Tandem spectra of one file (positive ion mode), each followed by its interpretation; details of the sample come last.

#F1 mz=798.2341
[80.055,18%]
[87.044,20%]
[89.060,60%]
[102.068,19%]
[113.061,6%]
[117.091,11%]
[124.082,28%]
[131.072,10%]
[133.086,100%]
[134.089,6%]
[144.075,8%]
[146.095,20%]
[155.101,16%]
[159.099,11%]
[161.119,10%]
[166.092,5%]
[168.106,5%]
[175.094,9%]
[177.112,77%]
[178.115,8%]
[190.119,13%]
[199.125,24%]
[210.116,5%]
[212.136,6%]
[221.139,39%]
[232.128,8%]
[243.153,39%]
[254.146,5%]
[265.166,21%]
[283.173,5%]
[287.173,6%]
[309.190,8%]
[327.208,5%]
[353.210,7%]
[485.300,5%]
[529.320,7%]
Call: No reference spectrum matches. No formula scored well. By mass alone: 89.060 C4H9O2+, 87.044 C4H7O2+. Commonly read as 89.060 (polyethylene glycol unit), though other structures fit. It comes off at 255 s.

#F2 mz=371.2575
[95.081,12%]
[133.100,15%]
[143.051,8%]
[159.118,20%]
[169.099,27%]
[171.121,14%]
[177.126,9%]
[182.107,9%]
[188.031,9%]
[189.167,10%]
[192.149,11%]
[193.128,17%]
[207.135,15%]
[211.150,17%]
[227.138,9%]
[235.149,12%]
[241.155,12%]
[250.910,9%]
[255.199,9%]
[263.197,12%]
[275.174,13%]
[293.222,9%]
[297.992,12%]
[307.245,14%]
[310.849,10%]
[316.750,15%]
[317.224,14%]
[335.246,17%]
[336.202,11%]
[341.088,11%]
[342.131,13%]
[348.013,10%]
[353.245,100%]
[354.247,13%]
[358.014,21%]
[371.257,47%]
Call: The ion is C24H35O3+. Some main peaks are unassigned, so the spectrum may be mixed. It comes off at 255 s.

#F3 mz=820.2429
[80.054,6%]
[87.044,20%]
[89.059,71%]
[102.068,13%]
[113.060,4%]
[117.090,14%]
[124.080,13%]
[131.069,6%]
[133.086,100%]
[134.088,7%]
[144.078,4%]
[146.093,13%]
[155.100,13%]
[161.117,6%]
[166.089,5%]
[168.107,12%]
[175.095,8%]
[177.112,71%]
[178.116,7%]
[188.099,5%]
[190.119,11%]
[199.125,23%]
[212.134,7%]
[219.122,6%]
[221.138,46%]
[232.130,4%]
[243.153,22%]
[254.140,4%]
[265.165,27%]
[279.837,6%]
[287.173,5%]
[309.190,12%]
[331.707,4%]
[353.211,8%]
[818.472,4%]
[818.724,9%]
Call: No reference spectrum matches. No formula scored well. By mass alone: 89.059 C4H9O2+, 87.044 C4H7O2+. Commonly read as 89.059 (polyethylene glycol unit), though other structures fit. It comes off at 256 s.

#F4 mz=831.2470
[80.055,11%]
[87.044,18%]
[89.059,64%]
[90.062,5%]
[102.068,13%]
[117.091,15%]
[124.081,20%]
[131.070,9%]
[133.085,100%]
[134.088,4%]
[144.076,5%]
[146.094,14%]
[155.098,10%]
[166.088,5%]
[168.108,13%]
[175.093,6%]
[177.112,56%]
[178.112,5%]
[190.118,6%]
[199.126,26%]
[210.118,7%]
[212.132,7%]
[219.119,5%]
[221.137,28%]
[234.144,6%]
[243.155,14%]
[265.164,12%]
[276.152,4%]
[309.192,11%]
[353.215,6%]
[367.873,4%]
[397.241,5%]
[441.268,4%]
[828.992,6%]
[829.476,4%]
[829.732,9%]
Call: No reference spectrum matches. No formula scored well. By mass alone: 89.059 C4H9O2+, 87.044 C4H7O2+. Commonly read as 89.059 (polyethylene glycol unit), though other structures fit. It comes off at 256 s.

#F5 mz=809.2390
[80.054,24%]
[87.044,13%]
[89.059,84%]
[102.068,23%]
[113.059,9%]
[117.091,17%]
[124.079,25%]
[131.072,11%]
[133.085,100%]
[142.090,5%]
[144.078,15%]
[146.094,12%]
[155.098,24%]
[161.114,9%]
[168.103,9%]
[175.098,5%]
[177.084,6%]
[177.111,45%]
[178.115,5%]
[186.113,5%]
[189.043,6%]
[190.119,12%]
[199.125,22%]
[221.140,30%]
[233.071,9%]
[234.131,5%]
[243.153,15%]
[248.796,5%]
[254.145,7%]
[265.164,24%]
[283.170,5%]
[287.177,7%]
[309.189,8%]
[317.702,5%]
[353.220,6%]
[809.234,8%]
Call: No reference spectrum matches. No formula scored well. By mass alone: 168.103 C9H14NO2+, 89.059 C4H9O2+, 87.044 C4H7O2+. Commonly read as 89.059 (polyethylene glycol unit), though other structures fit. It comes off at 256 s.

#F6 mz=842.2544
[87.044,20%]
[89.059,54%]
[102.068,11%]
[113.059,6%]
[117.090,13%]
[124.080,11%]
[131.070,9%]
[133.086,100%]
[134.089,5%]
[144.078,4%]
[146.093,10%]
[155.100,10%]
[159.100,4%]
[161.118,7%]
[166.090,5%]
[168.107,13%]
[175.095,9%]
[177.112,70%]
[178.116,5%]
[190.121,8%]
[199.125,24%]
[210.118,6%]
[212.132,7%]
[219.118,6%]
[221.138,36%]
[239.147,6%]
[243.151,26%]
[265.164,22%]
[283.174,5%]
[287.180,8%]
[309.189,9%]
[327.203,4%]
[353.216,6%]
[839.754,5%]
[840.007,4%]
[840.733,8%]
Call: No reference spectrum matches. No formula scored well. By mass alone: 89.059 C4H9O2+, 87.044 C4H7O2+. Commonly read as 89.059 (polyethylene glycol unit), though other structures fit. It comes off at 257 s.

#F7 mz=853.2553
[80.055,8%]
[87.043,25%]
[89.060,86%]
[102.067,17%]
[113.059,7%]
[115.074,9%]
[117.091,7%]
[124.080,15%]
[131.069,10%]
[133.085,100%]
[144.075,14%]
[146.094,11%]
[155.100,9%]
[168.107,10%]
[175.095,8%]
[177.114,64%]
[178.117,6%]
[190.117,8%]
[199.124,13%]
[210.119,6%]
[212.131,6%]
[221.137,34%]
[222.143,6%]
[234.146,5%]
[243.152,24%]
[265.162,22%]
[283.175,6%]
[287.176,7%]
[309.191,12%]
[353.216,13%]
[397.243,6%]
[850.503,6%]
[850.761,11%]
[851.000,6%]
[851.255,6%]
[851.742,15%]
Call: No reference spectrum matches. No formula scored well. By mass alone: 89.060 C4H9O2+, 87.043 C4H7O2+. Commonly read as 89.060 (polyethylene glycol unit), though other structures fit. It comes off at 257 s.

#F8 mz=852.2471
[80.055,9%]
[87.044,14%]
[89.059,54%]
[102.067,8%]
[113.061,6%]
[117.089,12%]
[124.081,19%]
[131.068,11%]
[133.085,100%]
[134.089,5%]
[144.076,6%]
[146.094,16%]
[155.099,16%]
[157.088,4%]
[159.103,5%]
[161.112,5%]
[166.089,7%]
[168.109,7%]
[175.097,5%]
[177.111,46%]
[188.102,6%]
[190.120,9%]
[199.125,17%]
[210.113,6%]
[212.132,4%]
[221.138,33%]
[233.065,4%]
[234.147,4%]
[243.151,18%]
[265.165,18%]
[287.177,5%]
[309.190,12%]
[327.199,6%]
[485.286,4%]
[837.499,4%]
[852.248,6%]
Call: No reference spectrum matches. No formula scored well. By mass alone: 144.076 C5H10N3O2+, 89.059 C4H9O2+, 87.044 C4H7O2+. Commonly read as 89.059 (polyethylene glycol unit), though other structures fit. It comes off at 257 s.

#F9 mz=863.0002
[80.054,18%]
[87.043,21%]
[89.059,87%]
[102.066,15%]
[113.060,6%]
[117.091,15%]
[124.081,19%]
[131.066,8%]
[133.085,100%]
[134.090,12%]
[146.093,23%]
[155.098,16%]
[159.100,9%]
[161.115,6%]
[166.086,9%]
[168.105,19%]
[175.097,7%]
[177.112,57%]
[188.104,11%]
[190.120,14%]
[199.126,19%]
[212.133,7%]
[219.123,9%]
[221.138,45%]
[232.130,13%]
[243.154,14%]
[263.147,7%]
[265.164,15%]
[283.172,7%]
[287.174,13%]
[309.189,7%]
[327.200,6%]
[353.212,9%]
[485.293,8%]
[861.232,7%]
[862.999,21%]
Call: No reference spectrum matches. No formula scored well. By mass alone: 89.059 C4H9O2+, 87.043 C4H7O2+. Commonly read as 89.059 (polyethylene glycol unit), though other structures fit. It comes off at 257 s.

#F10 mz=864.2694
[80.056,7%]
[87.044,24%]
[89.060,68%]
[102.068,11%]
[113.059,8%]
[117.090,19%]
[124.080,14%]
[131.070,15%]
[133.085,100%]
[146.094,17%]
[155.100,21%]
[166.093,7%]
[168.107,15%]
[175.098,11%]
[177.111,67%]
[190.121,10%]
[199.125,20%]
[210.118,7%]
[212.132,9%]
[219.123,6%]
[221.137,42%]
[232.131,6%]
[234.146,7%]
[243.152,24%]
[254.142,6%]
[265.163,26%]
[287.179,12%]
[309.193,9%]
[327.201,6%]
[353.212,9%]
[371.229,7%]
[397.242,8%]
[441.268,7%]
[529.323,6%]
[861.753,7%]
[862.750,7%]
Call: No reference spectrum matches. No formula scored well. By mass alone: 89.060 C4H9O2+, 87.044 C4H7O2+. Commonly read as 89.060 (polyethylene glycol unit), though other structures fit. It comes off at 258 s.

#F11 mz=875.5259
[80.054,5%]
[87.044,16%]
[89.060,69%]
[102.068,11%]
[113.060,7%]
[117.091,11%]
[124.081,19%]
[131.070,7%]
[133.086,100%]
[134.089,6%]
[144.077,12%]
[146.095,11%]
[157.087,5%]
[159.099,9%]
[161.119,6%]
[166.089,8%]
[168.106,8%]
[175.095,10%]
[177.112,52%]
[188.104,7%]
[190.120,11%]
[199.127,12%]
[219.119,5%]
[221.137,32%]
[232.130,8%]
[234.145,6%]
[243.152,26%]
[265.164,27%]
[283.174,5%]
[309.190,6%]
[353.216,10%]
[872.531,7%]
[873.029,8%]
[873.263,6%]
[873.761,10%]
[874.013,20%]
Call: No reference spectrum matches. No formula scored well. By mass alone: 89.060 C4H9O2+, 87.044 C4H7O2+. Commonly read as 89.060 (polyethylene glycol unit), though other structures fit. It comes off at 258 s.

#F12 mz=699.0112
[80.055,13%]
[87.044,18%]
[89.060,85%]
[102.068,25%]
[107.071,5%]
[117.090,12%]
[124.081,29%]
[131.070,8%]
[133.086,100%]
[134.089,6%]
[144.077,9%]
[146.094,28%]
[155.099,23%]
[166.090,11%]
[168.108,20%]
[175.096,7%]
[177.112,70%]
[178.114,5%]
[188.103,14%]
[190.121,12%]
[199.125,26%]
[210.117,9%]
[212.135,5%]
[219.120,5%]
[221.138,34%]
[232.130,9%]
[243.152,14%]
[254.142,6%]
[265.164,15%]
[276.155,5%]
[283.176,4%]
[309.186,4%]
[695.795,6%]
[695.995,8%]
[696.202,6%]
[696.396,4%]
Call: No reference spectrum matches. No formula scored well. By mass alone: 107.071 C4H11O3+, 89.060 C4H9O2+, 87.044 C4H7O2+. Commonly read as 89.060 (polyethylene glycol unit), though other structures fit. It comes off at 258 s.

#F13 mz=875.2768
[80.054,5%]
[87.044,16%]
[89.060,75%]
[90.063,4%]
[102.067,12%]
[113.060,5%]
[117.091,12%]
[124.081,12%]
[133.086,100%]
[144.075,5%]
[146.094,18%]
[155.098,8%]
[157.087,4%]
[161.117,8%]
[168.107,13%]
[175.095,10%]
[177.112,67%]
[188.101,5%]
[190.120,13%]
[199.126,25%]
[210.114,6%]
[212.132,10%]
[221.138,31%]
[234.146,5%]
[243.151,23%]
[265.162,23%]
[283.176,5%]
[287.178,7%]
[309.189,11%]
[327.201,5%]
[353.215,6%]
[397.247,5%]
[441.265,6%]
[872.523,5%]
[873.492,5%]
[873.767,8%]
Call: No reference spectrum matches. No formula scored well. By mass alone: 89.060 C4H9O2+, 87.044 C4H7O2+. Commonly read as 89.060 (polyethylene glycol unit), though other structures fit. It comes off at 259 s.

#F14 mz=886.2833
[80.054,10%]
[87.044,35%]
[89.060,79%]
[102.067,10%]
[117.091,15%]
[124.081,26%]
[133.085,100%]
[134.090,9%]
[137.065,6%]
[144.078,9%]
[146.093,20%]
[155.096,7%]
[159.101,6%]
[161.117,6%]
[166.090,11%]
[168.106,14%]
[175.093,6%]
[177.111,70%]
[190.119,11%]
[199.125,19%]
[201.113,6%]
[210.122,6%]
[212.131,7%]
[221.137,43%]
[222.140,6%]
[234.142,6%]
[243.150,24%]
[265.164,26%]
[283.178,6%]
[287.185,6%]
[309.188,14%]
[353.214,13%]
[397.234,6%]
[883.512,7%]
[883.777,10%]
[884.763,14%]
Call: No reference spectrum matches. No formula scored well. By mass alone: 89.060 C4H9O2+, 87.044 C4H7O2+. Commonly read as 89.060 (polyethylene glycol unit), though other structures fit. It comes off at 259 s.

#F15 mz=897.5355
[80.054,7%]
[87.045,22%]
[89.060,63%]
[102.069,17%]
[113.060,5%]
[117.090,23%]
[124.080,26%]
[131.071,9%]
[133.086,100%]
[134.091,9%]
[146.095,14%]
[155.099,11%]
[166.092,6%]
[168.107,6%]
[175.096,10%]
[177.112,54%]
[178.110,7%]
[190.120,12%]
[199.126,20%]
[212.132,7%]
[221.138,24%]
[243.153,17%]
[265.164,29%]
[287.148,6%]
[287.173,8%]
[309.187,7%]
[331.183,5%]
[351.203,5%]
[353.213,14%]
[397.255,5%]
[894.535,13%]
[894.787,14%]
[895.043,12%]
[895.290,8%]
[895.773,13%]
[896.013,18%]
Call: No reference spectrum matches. No formula scored well. By mass alone: 131.071 C6H11O3+, 89.060 C4H9O2+, 87.045 C4H7O2+. Commonly read as 89.060 (polyethylene glycol unit), though other structures fit. It comes off at 259 s.

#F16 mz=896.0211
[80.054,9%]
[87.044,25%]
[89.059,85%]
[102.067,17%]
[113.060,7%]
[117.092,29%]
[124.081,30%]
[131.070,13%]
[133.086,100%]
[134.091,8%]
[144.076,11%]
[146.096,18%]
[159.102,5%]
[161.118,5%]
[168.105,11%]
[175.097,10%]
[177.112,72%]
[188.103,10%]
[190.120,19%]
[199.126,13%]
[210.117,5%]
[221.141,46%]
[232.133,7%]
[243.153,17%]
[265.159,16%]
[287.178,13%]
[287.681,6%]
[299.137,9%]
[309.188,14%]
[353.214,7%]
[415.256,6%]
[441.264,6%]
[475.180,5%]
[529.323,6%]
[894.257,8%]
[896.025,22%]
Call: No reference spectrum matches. No formula scored well. By mass alone: 144.076 C5H10N3O2+, 117.092 C6H13O2+, 89.059 C4H9O2+, 87.044 C4H7O2+. Commonly read as 89.059 (polyethylene glycol unit), though other structures fit. It comes off at 259 s.

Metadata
Organism: Homo sapiens
MS platform: impact
Study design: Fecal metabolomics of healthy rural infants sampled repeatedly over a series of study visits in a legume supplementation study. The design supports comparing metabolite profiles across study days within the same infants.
Sample metadata: time: day 2; method: C18 reverse phase, ESI positive, Maxis Impact HD; material: feces; clinical group: healthy; extract: ethanol-water (9:1)
Project: Malawi Legume Study
Keywords: Stool, metabolomics
